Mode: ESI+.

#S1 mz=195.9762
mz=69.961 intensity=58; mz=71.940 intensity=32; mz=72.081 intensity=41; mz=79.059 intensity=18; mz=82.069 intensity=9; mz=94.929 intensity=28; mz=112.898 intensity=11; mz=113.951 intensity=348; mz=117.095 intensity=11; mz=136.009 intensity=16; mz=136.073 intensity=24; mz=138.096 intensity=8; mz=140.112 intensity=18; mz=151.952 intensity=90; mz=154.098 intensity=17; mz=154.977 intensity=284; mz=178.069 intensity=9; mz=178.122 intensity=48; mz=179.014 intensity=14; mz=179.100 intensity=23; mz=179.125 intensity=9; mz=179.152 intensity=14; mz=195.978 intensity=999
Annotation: Likely inorganic or metal-containing ion. Elutes at 0.5 min.

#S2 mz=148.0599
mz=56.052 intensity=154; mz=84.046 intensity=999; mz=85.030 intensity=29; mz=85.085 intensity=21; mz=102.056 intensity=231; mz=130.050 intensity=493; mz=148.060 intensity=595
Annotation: The ion is C5H10NO4+. A better scan would help confirm this. Elutes at 0.5 min.

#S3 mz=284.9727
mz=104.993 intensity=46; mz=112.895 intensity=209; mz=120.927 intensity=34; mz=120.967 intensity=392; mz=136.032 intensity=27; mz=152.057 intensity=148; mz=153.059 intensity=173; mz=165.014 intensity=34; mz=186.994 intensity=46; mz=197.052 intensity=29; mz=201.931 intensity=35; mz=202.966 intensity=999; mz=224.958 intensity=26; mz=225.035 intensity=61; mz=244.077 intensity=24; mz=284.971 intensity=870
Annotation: Likely inorganic or metal-containing ion. Elutes at 0.4 min.

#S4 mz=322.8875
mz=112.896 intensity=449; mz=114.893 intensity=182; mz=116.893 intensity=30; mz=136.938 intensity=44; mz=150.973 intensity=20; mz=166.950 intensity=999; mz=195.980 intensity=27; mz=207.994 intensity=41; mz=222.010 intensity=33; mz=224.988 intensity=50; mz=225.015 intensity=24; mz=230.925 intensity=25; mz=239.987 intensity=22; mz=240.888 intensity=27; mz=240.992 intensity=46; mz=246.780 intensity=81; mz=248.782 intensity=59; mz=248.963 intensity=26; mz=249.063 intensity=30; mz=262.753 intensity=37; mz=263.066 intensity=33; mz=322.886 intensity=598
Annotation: Likely inorganic or metal-containing ion. Elutes at 0.4 min.

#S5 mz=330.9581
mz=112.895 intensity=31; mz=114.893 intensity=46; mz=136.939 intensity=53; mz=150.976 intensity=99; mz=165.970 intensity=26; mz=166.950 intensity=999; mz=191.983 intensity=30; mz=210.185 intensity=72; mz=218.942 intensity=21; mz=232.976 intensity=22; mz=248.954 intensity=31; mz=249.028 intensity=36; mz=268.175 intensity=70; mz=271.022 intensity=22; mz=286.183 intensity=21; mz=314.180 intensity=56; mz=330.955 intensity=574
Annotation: Likely inorganic or metal-containing ion. Elutes at 0.4 min.

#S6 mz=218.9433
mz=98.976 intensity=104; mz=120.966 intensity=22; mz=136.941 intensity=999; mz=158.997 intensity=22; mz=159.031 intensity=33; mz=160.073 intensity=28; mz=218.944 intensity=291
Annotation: Likely inorganic or metal-containing ion. Elutes at 0.5 min.

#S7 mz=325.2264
mz=84.083 intensity=18; mz=86.097 intensity=94 annotation=C5H12N+; mz=91.056 intensity=77; mz=136.943 intensity=12; mz=166.952 intensity=11; mz=180.174 intensity=6; mz=208.172 intensity=10; mz=209.059 intensity=10; mz=226.990 intensity=12; mz=233.165 intensity=208 annotation=C14H21N2O+ loss of C7H8; mz=307.119 intensity=5; mz=325.226 intensity=999 annotation=C21H29N2O+ (precursor)
Annotation: The ion is C21H29N2O+. A better scan would help confirm this. Elutes at 0.5 min.

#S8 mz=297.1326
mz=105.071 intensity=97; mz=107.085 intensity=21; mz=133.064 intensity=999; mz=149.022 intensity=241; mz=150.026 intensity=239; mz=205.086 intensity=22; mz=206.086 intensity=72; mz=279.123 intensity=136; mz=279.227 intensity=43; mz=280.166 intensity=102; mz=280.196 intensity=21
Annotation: Mass differences fit H2O to 279.123. Small ions: 105.071 C8H9+. Elutes at 0.5 min.

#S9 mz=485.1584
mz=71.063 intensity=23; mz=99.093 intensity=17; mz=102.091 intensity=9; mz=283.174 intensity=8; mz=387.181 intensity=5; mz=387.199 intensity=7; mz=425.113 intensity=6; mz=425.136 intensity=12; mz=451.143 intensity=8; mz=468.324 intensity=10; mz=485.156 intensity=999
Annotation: Mass differences fit C2H4O2 to 425.136, H3PO4 to 387.181. Elutes at 0.5 min.

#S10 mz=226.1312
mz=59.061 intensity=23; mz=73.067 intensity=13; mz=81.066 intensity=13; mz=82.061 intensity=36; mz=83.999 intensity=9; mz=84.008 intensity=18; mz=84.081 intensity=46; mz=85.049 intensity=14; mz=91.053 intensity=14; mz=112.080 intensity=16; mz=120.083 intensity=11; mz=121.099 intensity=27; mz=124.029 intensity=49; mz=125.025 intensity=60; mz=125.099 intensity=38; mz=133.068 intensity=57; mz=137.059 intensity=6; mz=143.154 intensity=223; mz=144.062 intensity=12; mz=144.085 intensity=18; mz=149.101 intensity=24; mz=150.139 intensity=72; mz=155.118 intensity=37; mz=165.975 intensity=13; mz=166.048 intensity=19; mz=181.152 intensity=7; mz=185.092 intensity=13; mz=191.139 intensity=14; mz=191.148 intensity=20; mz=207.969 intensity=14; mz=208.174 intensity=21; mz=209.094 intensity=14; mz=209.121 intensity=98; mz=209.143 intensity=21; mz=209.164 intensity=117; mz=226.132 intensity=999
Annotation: Small ions: 143.154 C8H19N2+, 84.081 C5H10N+, 59.061 C2H7N2+. Possible markers: 84.081 (lysine or pipecolate immonium). Elutes at 0.5 min.

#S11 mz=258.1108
mz=60.081 intensity=24 annotation=C3H10N+; mz=71.074 intensity=14; mz=86.098 intensity=62; mz=93.944 intensity=12; mz=98.983 intensity=23 annotation=H4O4P+; mz=104.107 intensity=363 annotation=C5H14NO+; mz=114.894 intensity=12; mz=124.999 intensity=210 annotation=C2H6O4P+; mz=160.033 intensity=32; mz=166.063 intensity=43 annotation=C5H13NO3P+ loss of C3H8O3; mz=176.007 intensity=407; mz=176.066 intensity=51; mz=181.963 intensity=22; mz=184.074 intensity=86 annotation=C5H15NO4P+ loss of C3H6O2; mz=199.031 intensity=13; mz=258.109 intensity=999 annotation=C8H21NO6P+ (precursor)
Annotation: The ion is C8H21NO6P+. Class: Glycerophospholipids. Elutes at 0.4 min.

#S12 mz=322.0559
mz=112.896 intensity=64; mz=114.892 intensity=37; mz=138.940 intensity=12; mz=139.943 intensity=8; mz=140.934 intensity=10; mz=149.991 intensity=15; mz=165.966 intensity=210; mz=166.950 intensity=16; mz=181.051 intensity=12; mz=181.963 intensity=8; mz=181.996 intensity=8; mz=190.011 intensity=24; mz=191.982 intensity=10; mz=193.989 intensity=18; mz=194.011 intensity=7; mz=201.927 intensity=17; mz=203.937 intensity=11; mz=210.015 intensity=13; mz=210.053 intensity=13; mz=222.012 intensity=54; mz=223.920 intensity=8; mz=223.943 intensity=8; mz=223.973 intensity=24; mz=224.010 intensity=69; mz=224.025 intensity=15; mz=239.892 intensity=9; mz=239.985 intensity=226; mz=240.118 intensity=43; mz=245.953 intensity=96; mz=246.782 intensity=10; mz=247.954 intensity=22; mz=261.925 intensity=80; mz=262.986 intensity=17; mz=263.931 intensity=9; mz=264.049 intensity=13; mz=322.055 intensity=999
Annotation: Likely inorganic or metal-containing ion. Elutes at 0.4 min.

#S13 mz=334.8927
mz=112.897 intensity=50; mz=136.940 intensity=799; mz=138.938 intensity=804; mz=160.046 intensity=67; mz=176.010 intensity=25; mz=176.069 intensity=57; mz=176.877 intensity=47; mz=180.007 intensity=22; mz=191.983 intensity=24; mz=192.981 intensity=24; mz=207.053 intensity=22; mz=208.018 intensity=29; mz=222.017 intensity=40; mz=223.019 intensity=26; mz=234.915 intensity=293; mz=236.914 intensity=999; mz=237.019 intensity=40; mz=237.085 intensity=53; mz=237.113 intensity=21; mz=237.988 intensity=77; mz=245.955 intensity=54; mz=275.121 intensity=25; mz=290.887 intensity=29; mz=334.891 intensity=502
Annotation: Likely inorganic or metal-containing ion. Elutes at 0.4 min.

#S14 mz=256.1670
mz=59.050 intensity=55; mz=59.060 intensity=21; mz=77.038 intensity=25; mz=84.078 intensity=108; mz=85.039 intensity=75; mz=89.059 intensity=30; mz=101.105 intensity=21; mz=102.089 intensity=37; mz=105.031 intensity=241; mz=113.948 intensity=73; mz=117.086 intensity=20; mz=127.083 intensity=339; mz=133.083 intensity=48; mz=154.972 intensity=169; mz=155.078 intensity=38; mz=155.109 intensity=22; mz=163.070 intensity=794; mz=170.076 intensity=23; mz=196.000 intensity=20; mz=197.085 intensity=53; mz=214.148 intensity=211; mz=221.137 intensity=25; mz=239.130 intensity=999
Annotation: Small ions: 59.050 C3H7O+. Elutes at 0.2 min.

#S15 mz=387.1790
mz=105.070 intensity=540 annotation=C8H9+; mz=119.049 intensity=18; mz=121.065 intensity=58 annotation=C8H9O+; mz=147.066 intensity=14; mz=223.026 intensity=11; mz=267.124 intensity=25 annotation=C14H19O5+; mz=281.098 intensity=20; mz=289.103 intensity=11; mz=369.177 intensity=17; mz=370.187 intensity=12; mz=387.180 intensity=999 annotation=C22H27O6+ (precursor)
Annotation: Ion C22H27O6+, likely [M+H]+ of C22H26O6; structure open. Elutes at 0.5 min.
Possible structures for C22H26O6 [M+H]+ (probability): Cc1ccc(C2OC3COC(c4ccc(C)cc4)OC3C(C(O)CO)O2)cc1: 0.51; Cc1ccc(C2OCC(C3OC(c4ccc(C)cc4)OC3C(O)CO)O2)cc1: 0.05; Cc1ccc(C2OCC(C(O)C(O)C3COC(c4ccc(C)cc4)O3)O2)cc1: 0.04; not listed: 0.40

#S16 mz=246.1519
mz=55.058 intensity=21; mz=58.997 intensity=35; mz=67.056 intensity=16; mz=69.072 intensity=27; mz=76.022 intensity=10; mz=81.071 intensity=37 annotation=C6H9+; mz=83.088 intensity=19; mz=86.991 intensity=19; mz=87.027 intensity=28 annotation=C4H7S+; mz=101.042 intensity=14; mz=105.000 intensity=10; mz=116.053 intensity=13; mz=123.119 intensity=14; mz=129.058 intensity=8; mz=142.159 intensity=135 annotation=C9H20N+; mz=154.159 intensity=10; mz=157.104 intensity=22 annotation=C9H17S+ loss of C3H7NO2; mz=175.146 intensity=10; mz=183.121 intensity=13; mz=186.003 intensity=9; mz=200.146 intensity=105 annotation=C11H22NS+ loss of CH2O2; mz=211.133 intensity=11; mz=211.167 intensity=12; mz=229.126 intensity=360 annotation=C12H21O2S+ loss of NH3; mz=246.153 intensity=999 annotation=C12H24NO2S+ (precursor)
Annotation: Tentatively 2-octyl-1,3-thiazolidine-4-carboxylic acid, CCCCCCCCC1NC(C(=O)O)CS1 (C12H23NO2S, [M+H]+). Elutes at 0.5 min.
Possible structures for C12H23NO2S [M+H]+ (probability): 2-octyl-1,3-thiazolidine-4-carboxylic acid, CCCCCCCCC1NC(C(=O)O)CS1: 0.70; not listed: 0.30

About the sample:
Organism or sample type: Homo sapiens
Study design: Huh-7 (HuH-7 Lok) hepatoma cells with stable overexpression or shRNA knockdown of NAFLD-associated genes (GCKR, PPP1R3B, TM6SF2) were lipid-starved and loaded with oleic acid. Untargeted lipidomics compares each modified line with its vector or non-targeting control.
Sample: strain: HuH-7 Lok; genotype: PPP1R3B knockdown (shRNA 2640); time: 24 h; method: positive mode QTOF lipidomics; treatment: oleic acid 200 uM; material: cultured hepatoma cells; medium: delipidated serum DMEM
Title: Metabolomics Workbench ST000678 - GNPS - Functional genomics study on Non Alcoholic fatty liver disease (NAFLD)
